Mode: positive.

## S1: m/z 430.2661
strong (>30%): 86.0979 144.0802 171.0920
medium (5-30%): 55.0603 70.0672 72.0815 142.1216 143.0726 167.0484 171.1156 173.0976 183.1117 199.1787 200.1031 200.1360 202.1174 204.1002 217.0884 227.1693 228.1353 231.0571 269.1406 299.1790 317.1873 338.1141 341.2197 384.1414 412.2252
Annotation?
Small ions: 171.0920 C11H11N2+, 72.0815 C4H10N+. Observed at 4.8 min.

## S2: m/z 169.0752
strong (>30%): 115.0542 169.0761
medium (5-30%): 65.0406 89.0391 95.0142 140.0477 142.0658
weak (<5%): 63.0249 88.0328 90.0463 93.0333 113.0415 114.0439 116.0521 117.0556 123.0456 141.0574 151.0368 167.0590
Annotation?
Tentative composition C11H9N2+. This spectrum alone may not be enough to confirm it. Observed at 4.8 min.
Candidates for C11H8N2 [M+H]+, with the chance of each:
- Norharman, c1ccc2c(c1)[nH]c1cnccc12 0.30
- 5-Carboline, c1ccc2c(c1)[nH]c1ccncc12 0.04
- not listed 0.66

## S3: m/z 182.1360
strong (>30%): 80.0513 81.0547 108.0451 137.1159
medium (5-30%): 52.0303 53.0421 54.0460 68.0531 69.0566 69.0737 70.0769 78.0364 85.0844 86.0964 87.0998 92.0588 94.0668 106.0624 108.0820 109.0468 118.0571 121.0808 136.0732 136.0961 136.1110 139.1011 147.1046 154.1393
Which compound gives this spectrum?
Composition C10H17N2O+; not identified further. The selected precursor is its M+1 isotope peak. Observed at 4.8 min.

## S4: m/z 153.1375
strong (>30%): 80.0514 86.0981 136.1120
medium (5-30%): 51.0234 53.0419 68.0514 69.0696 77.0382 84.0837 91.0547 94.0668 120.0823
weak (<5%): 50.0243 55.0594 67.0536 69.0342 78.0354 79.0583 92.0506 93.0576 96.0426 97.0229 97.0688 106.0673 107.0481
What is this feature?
Precursor loses NH3 to 136.1120. Small ions: 136.1120 C9H14N+, 69.0696 C5H9+, 51.0234 C4H3+. Observed at 4.8 min.

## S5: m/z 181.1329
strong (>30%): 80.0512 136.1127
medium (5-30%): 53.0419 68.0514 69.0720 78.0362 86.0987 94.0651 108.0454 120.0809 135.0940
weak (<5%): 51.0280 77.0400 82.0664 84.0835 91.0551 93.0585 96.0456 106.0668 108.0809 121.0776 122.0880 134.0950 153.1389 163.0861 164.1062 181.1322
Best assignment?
Precursor loses CH3NO to 136.1127. Small ions: 136.1127 C9H14N+, 120.0809 C8H10N+, 108.0454 C6H6NO+. Observed at 4.8 min.

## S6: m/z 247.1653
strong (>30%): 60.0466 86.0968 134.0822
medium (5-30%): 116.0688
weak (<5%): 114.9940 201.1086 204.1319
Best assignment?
C11H23N2O4+; most likely C11H22N2O4 as [M+H]+. No structure assigned. This scan alone may not settle the call. Observed at 4.8 min.
Candidates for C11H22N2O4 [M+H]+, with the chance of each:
- COC(C)C(NC(=O)C(N)CC(C)C)C(=O)O 0.05
- CCOC(=O)C(CO)NC(=O)C(N)CC(C)C (in silico) 0.04
- COCCC(NC(=O)C(N)CC(C)C)C(=O)O 0.03
- not listed 0.88

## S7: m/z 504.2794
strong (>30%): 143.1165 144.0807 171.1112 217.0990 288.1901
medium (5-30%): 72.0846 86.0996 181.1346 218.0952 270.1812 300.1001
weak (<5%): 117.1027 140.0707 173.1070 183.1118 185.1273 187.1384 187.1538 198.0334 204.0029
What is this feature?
Tentative composition C24H42NO10+. This spectrum alone may not be enough to confirm it. Some main peaks are unassigned, so the spectrum may be mixed. Observed at 4.8 min.

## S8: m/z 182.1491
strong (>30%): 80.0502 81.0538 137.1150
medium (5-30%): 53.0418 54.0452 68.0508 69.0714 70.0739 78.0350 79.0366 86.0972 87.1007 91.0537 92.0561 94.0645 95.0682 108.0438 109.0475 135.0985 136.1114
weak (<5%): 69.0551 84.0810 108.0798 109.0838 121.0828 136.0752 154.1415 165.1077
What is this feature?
Not annotated. Observed at 4.9 min.

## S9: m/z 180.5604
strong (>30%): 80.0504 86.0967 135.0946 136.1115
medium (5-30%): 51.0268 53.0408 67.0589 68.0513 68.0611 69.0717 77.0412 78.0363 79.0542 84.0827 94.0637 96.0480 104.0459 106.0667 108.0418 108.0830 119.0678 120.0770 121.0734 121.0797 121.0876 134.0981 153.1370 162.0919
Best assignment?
Unassigned. Observed at 4.9 min.

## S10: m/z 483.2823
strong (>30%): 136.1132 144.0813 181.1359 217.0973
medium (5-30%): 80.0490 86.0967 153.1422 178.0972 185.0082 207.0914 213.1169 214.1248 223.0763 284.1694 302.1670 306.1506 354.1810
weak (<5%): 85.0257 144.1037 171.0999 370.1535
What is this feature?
Small ions: 144.0813 C10H10N+, 136.1132 C9H14N+, 86.0967 C5H12N+. Often a marker: 86.0967 (leucine or isoleucine immonium); isomers are possible. Observed at 4.9 min.

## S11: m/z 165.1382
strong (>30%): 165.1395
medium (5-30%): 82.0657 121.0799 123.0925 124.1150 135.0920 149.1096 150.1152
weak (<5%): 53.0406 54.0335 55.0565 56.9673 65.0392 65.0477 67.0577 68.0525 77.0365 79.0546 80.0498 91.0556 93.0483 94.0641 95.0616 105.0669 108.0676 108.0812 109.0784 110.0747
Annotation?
Composition C10H17N2+; not identified further. Observed at 4.9 min.

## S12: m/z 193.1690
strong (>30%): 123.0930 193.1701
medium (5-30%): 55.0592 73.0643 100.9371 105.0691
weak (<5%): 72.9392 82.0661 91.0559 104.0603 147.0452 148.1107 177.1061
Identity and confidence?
Formula candidates: C12H21N2+ 0.46. Observed at 4.9 min.

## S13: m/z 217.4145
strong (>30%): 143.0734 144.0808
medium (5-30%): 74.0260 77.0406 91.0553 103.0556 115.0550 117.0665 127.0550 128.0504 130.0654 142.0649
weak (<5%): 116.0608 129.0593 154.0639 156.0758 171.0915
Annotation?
No confident match or formula. Observed at 4.9 min.

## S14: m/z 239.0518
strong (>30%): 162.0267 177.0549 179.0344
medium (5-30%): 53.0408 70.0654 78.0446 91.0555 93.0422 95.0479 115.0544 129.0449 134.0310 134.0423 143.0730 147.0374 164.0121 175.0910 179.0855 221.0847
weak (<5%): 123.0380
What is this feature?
Small ions: 115.0544 C9H7+, 91.0555 C7H7+. Observed at 4.9 min.

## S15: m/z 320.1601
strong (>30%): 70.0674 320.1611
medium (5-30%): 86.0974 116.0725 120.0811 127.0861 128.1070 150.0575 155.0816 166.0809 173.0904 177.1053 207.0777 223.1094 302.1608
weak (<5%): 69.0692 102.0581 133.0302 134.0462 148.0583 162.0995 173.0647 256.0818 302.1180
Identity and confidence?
Tentative composition C16H22N3O4+. This scan alone may not settle the call. Observed at 4.9 min.

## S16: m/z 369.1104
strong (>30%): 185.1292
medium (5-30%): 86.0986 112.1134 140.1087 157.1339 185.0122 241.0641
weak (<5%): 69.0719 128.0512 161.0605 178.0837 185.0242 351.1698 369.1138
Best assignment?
Formula candidates: C16H21N2O6S+ 0.10. Small ions: 112.1134 C7H14N+. Observed at 4.9 min.

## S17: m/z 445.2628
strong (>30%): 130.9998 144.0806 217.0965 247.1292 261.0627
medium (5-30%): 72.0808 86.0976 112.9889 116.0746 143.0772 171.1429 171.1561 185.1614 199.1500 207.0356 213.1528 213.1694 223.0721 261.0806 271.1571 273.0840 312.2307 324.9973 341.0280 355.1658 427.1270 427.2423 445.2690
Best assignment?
Small ions: 144.0806 C10H10N+, 86.0976 C5H12N+, 72.0808 C4H10N+. Often a marker: 86.0976 (leucine or isoleucine immonium); isomers are possible. Observed at 4.9 min.

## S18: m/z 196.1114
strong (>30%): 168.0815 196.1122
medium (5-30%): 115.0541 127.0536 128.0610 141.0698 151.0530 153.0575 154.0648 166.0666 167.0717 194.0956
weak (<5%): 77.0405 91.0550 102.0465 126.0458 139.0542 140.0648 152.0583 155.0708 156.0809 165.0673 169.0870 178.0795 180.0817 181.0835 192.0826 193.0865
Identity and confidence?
Fragments: 168.0815 C12H10N+, 141.0698 C11H9+, 115.0541 C9H7+. C14H14N+; most likely C14H13N as [M+H]+. No structure assigned. Observed at 4.9 min.

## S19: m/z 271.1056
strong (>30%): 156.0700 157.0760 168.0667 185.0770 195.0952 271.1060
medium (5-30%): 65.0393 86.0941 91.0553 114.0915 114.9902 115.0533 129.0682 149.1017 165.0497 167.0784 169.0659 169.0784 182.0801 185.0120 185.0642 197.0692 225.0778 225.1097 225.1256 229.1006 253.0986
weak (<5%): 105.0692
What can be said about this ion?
Small ions: 168.0667 C8H10NO3+, 157.0760 C10H9N2+, 65.0393 C5H5+. Observed at 4.9 min.

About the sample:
Source given for the study: vinegar
MS platform: Agilent 5977B,  TripleTOF5600
Run details: material: commercial vinegar
Dataset: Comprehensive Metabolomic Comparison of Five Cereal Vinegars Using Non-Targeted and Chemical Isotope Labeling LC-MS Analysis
Tags: GC-MS, LC-MS
MassIVE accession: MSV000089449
